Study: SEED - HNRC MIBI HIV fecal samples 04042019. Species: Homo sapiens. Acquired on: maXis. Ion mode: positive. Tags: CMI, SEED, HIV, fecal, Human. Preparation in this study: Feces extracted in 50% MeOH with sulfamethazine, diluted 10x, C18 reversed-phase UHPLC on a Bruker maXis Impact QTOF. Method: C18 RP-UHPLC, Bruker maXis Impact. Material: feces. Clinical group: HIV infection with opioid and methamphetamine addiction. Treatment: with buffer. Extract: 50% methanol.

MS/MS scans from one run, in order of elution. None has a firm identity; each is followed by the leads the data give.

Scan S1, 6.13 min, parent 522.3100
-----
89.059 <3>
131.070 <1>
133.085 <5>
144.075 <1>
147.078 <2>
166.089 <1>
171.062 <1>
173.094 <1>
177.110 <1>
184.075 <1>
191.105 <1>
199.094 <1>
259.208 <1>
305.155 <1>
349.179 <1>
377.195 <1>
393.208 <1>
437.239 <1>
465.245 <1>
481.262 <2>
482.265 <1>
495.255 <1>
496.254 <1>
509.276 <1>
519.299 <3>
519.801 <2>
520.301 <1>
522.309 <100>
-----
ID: Small ions: 144.075 C5H10N3O2+, 133.085 C6H13O3+, 131.070 C6H11O3+, 89.059 C4H9O2+. No formula scored well. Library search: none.

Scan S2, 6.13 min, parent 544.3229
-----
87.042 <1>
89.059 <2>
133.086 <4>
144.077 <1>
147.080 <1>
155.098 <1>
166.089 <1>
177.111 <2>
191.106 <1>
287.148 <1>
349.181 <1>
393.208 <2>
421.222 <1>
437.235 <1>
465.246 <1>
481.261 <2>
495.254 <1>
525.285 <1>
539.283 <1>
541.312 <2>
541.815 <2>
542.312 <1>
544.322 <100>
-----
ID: Small ions: 133.086 C6H13O3+, 89.059 C4H9O2+. No formula scored well. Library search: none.

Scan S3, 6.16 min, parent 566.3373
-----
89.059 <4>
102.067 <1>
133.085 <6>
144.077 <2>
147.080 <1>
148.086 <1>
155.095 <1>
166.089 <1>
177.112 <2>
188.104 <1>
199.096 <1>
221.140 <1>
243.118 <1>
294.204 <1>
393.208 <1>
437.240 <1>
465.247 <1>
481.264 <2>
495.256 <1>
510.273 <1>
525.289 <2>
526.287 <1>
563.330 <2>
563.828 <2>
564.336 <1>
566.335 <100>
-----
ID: Small ions: 148.086 C8H10N3+, 133.085 C6H13O3+, 89.059 C4H9O2+. No formula scored well. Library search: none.

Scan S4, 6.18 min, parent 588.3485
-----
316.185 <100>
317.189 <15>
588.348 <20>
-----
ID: Formula candidates: C26H55NO11P+, score 0.22. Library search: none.

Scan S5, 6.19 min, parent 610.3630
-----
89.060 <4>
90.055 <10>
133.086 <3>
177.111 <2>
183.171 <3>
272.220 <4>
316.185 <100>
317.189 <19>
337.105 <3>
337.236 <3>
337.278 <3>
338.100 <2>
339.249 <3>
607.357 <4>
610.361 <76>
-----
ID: Small ions: 90.055 C3H8NO2+. Formula candidates: C28H57N3O7PS+, score 0.08. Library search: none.

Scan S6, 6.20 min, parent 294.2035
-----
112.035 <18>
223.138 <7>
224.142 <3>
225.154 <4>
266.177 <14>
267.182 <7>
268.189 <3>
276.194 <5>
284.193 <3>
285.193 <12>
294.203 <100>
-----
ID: Tentative composition C15H29NNaO3+. A better scan would help confirm this.

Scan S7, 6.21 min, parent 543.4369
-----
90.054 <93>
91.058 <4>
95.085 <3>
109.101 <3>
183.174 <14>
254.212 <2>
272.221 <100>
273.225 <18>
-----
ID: Composition C30H59N2O6+; not identified further.

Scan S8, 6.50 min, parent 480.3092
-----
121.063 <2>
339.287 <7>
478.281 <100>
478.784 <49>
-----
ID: Tentative composition C23H47NO7P+. Much of the strong signal is not assigned to this ion.

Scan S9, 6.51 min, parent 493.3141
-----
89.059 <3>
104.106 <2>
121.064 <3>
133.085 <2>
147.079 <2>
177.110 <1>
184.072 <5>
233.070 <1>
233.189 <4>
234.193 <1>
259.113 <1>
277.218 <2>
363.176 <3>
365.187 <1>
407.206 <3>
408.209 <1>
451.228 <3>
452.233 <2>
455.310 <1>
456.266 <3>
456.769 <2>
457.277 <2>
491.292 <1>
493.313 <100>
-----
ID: Small ions: 133.085 C6H13O3+, 121.064 C8H9O+, 104.106 C5H14NO+, 89.059 C4H9O2+. No formula scored well. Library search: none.

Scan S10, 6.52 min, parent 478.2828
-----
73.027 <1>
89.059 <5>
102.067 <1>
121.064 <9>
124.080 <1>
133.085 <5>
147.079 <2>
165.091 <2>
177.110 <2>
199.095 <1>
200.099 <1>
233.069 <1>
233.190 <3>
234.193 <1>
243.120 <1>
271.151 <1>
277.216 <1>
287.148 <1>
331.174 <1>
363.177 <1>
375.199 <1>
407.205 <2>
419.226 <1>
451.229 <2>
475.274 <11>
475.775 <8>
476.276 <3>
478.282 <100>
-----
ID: Small ions: 133.085 C6H13O3+, 121.064 C8H9O+, 89.059 C4H9O2+. No formula scored well. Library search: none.

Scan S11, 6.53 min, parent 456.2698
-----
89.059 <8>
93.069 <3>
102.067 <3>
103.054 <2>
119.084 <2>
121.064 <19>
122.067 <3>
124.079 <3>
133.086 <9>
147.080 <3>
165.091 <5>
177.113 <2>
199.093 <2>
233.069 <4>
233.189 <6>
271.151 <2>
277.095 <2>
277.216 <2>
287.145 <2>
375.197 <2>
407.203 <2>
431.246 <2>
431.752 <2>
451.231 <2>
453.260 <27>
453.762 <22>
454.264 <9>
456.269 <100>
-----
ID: Small ions: 133.086 C6H13O3+, 121.064 C8H9O+, 119.084 C9H11+, 93.069 C7H9+, 89.059 C4H9O2+. No formula scored well. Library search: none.

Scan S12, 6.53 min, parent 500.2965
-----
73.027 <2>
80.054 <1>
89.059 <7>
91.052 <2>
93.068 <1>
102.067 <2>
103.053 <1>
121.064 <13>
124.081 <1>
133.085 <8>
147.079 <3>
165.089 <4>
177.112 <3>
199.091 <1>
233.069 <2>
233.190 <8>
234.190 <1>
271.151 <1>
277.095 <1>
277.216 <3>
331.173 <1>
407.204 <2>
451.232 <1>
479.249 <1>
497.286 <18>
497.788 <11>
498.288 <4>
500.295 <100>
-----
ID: Small ions: 121.064 C8H9O+, 103.053 C8H7+, 89.059 C4H9O2+. No formula scored well. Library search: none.

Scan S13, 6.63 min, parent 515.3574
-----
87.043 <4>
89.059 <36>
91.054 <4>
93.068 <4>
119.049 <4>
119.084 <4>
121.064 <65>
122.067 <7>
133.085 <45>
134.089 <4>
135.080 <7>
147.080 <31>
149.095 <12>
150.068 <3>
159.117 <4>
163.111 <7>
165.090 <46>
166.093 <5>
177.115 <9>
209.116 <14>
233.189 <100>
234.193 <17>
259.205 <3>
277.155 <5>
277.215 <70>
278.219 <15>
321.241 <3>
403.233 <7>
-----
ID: Peaks explained: 277.215 C18H29O2+, 233.189 C16H25O+, 121.064 C8H9O+. Tentatively CC(C)(C)CC(C)(C)c1ccc(OCCOCCOCCOCCOCCOCCOCCO)cc1 (C28H50O8, [M+H]+). Class: Benzene and substituted derivatives.
Possible structures for C28H50O8 [M+H]+ (probability): CC(C)(C)CC(C)(C)c1ccc(OCCOCCOCCOCCOCCOCCOCCO)cc1 0.65; CCCCCCCCc1ccc(OCCOCCOCCOCCOCCOCCOCCO)cc1 0.03; something else 0.32

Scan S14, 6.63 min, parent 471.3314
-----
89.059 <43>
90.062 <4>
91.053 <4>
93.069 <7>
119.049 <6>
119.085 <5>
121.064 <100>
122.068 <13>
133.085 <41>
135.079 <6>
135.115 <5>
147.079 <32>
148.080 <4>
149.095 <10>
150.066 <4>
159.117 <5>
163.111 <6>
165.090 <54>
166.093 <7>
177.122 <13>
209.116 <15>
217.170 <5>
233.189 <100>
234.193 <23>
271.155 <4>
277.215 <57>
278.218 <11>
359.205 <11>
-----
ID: Assigned ions: 277.215 C18H29O2+, 233.189 C16H25O+, 209.116 C12H17O3+, 165.090 C10H13O2+, 147.079 C10H11O+, 121.064 C8H9O+. Tentatively CC(C)(C)CC(C)(C)c1ccc(OCCOCCOCCOCCOCCOCCO)cc1 (C26H46O7, [M+H]+). Class: Benzene and substituted derivatives.
Possible structures for C26H46O7 [M+H]+ (probability): CC(C)(C)CC(C)(C)c1ccc(OCCOCCOCCOCCOCCOCCO)cc1 0.63; something else 0.37

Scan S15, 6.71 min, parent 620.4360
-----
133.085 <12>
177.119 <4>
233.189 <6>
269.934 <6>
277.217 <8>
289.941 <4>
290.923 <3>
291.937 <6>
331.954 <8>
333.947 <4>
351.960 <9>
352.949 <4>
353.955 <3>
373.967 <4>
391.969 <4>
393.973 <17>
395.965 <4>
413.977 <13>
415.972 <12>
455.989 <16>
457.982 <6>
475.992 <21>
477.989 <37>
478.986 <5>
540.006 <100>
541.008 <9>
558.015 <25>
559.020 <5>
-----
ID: Composition C32H62NO10+; not identified further. A better scan would help confirm this. Much of the strong signal is not assigned to this ion.

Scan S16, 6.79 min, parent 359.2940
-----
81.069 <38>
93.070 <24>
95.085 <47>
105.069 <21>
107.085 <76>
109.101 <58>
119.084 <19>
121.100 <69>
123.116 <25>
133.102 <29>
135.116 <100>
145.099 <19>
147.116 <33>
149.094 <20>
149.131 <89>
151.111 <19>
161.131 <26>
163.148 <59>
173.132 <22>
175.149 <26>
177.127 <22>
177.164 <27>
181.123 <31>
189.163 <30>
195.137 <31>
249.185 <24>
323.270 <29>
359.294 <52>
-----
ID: Losses from the precursor: 2 H2O to 323.270. Fragments: 149.131 C11H17+, 135.116 C10H15+. Tentatively Lithocholic acid, CC(CCC(=O)O)C1CCC2C3CCC4CC(O)CCC4(C)C3CCC12C (C24H40O3, [M+H-H2O]+). Class: Steroids and steroid derivatives.
Possible structures for C24H40O3 [M+H-H2O]+ (probability): Lithocholic acid, CC(CCC(=O)O)C1CCC2C3CCC4CC(O)CCC4(C)C3CCC12C 0.59; CC(CCC(=O)O)C1CCC2C3CCC4CCCC(O)C4(C)C3CCC12C 0.04; 7alpha-Hydroxy-5beta-cholan-24-oic Acid, CC(CCC(=O)O)C1CCC2C3C(O)CC4CCCCC4(C)C3CCC12C 0.03; something else 0.34

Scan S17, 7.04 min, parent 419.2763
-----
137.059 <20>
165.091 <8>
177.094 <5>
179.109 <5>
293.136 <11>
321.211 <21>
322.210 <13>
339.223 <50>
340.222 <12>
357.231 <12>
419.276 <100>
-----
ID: Tentative composition C23H40NaO5+. A better scan would help confirm this.

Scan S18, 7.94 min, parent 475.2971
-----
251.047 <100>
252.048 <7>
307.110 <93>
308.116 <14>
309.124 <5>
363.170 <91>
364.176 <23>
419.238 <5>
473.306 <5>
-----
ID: Fragments: 363.170 C20H28O4P+, 309.124 C16H22O4P+. Likely formula C28H43O4P ([M+H]+, ion C28H44O4P+).

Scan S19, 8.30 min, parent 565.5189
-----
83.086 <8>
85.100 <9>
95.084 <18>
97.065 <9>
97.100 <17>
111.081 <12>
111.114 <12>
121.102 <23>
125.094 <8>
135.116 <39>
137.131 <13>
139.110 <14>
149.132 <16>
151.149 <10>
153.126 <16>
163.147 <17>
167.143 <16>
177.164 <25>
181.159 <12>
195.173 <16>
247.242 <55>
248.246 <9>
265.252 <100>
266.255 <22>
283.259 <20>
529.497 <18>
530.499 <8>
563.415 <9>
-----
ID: Composition C36H69O4+; not identified further. A better scan would help confirm this.
